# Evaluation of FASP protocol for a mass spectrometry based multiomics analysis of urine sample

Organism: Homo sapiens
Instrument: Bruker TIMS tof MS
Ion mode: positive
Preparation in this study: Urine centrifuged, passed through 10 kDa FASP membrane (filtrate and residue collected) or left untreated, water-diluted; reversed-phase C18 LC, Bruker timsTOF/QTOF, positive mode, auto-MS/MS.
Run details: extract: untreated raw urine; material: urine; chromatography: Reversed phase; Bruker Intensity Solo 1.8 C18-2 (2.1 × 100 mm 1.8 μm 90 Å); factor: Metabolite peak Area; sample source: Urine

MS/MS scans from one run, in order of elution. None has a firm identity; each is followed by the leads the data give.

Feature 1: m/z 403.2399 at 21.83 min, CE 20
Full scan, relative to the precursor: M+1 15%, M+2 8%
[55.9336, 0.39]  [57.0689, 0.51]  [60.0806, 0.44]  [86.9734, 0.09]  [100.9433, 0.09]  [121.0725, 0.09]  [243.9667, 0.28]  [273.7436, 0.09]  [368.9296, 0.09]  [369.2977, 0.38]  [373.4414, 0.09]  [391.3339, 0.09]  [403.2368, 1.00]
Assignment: Low-mass fragments fit 60.0806 C3H10N+, 57.0689 C4H9+. No confident formula. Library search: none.

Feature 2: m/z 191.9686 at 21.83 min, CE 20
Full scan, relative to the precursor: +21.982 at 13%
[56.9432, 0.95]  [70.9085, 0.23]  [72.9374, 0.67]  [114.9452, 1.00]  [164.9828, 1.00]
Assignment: Likely inorganic or metal-containing ion. Estimated probability 0.65.

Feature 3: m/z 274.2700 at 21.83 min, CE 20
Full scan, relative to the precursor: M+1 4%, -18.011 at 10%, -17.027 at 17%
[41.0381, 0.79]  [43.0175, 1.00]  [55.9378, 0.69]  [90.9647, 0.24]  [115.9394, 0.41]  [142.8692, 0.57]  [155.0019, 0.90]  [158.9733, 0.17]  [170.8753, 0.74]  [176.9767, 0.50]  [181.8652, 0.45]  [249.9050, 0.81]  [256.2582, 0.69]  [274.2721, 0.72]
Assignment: Ion formula probably C16H36NO2+. This scan alone may not settle the call. Much of the strong signal is not assigned to this ion.

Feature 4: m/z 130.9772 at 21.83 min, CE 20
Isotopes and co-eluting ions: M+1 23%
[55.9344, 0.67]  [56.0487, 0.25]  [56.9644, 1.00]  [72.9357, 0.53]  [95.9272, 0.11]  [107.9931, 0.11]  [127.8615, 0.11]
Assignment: Likely inorganic or metal-containing ion. This scan alone may not settle the call. Estimated probability 0.78.

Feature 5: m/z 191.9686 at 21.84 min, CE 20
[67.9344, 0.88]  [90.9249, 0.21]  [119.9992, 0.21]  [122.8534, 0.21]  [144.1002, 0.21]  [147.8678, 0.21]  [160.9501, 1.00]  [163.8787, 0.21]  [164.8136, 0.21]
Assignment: Likely inorganic or metal-containing ion. Estimated probability 0.65.

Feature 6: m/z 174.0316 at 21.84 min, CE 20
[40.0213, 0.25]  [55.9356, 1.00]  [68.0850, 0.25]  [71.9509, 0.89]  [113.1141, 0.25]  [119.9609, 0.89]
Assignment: Ion formula probably C5H8N3O2S+. Much of the strong signal is not assigned to this ion. The spectrum may be mixed.

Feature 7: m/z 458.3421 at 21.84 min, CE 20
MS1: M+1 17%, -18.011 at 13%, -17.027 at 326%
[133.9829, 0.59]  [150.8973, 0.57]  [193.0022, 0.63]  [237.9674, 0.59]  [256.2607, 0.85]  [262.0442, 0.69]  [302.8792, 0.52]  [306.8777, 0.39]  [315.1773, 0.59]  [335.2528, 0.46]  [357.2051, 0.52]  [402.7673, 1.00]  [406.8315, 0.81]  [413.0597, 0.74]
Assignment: Ion formula probably C25H48NO6+. Another ion of the same compound would help confirm this. Much of the strong signal is not assigned to this ion.

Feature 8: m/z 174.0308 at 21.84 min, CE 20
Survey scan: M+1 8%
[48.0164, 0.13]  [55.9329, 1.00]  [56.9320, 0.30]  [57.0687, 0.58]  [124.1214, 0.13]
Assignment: Likely inorganic or metal-containing ion. This scan alone may not settle the call. Estimated probability 0.78.

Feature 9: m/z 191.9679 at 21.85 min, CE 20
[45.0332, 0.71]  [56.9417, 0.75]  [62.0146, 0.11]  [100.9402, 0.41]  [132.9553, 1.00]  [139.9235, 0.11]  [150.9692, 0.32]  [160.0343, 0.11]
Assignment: Likely inorganic or metal-containing ion. Estimated probability 0.65.

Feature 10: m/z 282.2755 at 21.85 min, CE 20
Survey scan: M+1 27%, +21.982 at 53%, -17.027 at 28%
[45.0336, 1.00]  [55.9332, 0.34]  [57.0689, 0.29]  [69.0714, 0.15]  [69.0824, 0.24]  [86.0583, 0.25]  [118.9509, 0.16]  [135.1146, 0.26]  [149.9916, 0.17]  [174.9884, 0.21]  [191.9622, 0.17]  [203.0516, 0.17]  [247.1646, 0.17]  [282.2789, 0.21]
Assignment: Composition C18H36NO+; not identified further. This scan alone may not settle the call.

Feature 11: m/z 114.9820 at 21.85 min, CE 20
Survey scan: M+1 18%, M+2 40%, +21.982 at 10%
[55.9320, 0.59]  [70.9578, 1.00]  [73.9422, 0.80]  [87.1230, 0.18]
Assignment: Likely inorganic or metal-containing ion. Estimated probability 0.65.

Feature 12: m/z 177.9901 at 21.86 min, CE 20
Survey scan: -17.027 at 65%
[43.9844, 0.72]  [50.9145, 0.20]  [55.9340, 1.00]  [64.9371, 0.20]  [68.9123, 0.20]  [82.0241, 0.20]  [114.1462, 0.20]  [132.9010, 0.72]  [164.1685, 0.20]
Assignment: Likely inorganic or metal-containing ion. Estimated probability 0.65.

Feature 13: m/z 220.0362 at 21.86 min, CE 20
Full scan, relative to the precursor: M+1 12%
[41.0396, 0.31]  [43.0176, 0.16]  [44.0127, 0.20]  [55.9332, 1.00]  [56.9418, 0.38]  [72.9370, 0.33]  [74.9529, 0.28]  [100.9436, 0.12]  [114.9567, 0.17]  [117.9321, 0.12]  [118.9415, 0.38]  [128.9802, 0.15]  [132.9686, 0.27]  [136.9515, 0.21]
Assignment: Likely inorganic or metal-containing ion. Estimated probability 0.65.

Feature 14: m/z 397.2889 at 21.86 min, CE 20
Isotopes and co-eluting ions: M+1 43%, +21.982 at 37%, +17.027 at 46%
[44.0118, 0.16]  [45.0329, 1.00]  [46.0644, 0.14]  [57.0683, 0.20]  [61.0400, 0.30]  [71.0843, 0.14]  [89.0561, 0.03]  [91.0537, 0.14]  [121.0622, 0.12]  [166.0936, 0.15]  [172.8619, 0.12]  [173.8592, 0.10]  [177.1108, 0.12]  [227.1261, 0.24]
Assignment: Ion formula probably C23H41O5+. This scan alone may not settle the call. Estimated probability 0.70.
Peak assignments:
- m/z 45.0329 C2H5O+
- m/z 57.0683 C4H9+
- m/z 71.0843 C5H11+
- m/z 91.0537 C7H7+
- m/z 227.1261 C12H19O4+
Possible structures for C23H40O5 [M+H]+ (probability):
- Pimilprost, CCCCC(C)CC(O)C=CC1C(O)CC2CC(CCOCC(=O)OC)CC21: 17%
- something else: 83%

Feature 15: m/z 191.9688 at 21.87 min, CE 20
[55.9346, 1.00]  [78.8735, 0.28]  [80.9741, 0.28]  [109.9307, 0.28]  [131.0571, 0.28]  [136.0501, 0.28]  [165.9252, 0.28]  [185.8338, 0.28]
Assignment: Likely inorganic or metal-containing ion. Estimated probability 0.65.
